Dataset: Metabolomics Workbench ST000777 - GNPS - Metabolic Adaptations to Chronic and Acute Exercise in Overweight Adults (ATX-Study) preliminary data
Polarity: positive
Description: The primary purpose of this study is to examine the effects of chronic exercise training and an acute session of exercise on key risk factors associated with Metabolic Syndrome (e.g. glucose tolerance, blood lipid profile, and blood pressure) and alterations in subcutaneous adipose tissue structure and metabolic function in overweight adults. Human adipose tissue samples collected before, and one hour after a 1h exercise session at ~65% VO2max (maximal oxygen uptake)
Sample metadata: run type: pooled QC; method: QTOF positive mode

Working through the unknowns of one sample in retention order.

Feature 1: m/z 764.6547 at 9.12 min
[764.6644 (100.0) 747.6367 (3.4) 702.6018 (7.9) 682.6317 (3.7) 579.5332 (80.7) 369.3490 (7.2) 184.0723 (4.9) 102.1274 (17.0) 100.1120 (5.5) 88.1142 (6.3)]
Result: Low-mass fragments fit 102.1274 C6H16N+, 100.1120 C6H14N+.

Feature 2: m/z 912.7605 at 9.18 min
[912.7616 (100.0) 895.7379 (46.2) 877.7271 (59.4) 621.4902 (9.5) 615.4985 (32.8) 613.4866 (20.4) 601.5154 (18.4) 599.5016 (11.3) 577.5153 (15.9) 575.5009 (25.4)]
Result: Best ion formula, uncertain: C57H102NO7+.
Assigned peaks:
- 912.7616 = C57H102NO7+ (precursor)
- 895.7379 = C57H99O7+ loss of NH3
- 877.7271 = C57H97O6+ loss of H2O + NH3
- 615.4985 = C39H67O5+
- 613.4866 = C39H65O5+
- 599.5016 = C39H67O4+
- 575.5009 = C37H67O4+

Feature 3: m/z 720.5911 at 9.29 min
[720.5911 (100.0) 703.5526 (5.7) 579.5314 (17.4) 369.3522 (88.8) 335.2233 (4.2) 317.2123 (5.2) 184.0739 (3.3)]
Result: Tentatively CCCCCC(O)C=CC1C(=O)C=CC1CC=CCCCC(=O)OC1CCC2(C)C(=CCC3C2CCC2(C)C(C(C)CCCC(C)C)CCC32)C1 (C47H74O4, [M+NH4]+). Class: Steroids and steroid derivatives.
Assigned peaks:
- 720.5911 = C47H78NO4+ (precursor)
- 579.5314 = C37H71O4+
- 369.3522 = C27H45+
- 335.2233 = C20H31O4+
- 317.2123 = C20H29O3+
Candidates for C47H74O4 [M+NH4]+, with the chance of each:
- CCCCCC(O)C=CC1C(=O)C=CC1CC=CCCCC(=O)OC1CCC2(C)C(=CCC3C2CCC2(C)C(C(C)CCCC(C)C)CCC32)C1 0.70
- other 0.30

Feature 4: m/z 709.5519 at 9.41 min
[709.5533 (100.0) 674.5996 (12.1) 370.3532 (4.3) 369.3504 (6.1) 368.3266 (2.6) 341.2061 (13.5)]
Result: Composition C47H74NaO3+; not identified further. Another ion of the same compound would help confirm this.

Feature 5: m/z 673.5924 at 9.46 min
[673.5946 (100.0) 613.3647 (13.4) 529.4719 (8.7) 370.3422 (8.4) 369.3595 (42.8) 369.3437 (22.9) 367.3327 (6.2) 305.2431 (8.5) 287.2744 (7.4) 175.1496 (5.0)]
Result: Best ion formula, uncertain: C47H77O2+.

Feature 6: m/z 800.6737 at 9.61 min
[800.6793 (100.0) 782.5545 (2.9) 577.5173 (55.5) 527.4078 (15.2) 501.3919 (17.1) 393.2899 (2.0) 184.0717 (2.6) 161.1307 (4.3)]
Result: Best ion formula, uncertain: C50H90NO6+.
Assigned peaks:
- 800.6793 = C50H90NO6+ (precursor)
- 577.5173 = C37H69O4+
- 527.4078 = C34H55O4+
- 501.3919 = C32H53O4+

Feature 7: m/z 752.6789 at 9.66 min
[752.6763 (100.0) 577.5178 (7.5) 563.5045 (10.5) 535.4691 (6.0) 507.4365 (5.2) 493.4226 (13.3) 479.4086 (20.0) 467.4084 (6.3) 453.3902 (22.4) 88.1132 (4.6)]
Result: Composition C46H90NO6+; not identified further. Class: Glycerolipids.
Assigned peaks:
- 752.6763 = C46H90NO6+ (precursor)
- 577.5178 = C37H69O4+
- 563.5045 = C36H67O4+
- 535.4691 = C34H63O4+
- 493.4226 = C31H57O4+
- 479.4086 = C30H55O4+
- 467.4084 = C29H55O4+

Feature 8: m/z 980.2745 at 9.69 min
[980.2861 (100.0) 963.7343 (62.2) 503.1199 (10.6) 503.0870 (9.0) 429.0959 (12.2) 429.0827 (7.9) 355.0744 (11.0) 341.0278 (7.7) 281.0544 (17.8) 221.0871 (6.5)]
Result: Reads as siloxane background ion. This scan alone may not settle the call.

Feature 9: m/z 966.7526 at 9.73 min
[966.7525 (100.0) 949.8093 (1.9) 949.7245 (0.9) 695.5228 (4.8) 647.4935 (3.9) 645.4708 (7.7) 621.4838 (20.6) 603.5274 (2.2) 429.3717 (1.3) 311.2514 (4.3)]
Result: Composition C63H100NO6+; not identified further. This scan alone may not settle the call.

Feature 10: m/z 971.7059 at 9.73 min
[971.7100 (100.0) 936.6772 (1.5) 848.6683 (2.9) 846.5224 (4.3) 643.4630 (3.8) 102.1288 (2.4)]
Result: Composition C63H96NaO6+; not identified further. Another ion of the same compound would help confirm this.

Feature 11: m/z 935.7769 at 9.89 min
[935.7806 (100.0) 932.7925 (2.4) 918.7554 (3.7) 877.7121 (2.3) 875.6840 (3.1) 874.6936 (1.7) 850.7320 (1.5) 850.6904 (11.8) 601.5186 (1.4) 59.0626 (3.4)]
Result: Best ion formula, uncertain: C59H103N2O6+. Another ion of the same compound would help confirm this.
Assigned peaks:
- 935.7806 = C59H103N2O6+ (precursor)
- 918.7554 = C59H100NO6+ loss of NH3
- 877.7121 = C56H95NO6+•
- 850.7320 = C55H96NO5+ loss of C4H7NO
- 850.6904 = C54H92NO6+ loss of C5H11N

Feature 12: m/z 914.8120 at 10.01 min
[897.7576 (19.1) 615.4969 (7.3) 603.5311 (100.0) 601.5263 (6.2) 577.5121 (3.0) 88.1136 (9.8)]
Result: Best ion formula, uncertain: C58H108NO6+.
Assigned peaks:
- 615.4969 = C39H67O5+
- 603.5311 = C39H71O4+

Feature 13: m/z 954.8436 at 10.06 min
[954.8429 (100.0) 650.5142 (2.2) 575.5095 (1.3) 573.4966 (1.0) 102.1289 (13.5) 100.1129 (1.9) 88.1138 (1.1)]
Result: Best ion formula, uncertain: C61H112NO6+. This scan alone may not settle the call.

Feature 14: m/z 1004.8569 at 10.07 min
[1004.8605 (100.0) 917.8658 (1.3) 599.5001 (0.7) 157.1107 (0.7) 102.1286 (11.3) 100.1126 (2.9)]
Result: Best ion formula, uncertain: C65H114NO6+. This scan alone may not settle the call.
Assigned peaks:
- 1004.8605 = C65H114NO6+ (precursor)
- 917.8658 = C63H113O3+ loss of C2HNO3
- 599.5001 = C39H67O4+

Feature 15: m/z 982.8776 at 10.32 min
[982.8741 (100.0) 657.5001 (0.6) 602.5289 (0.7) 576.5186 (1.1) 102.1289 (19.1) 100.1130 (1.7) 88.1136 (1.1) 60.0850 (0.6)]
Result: Best ion formula, uncertain: C63H116NO6+. This scan alone may not settle the call.
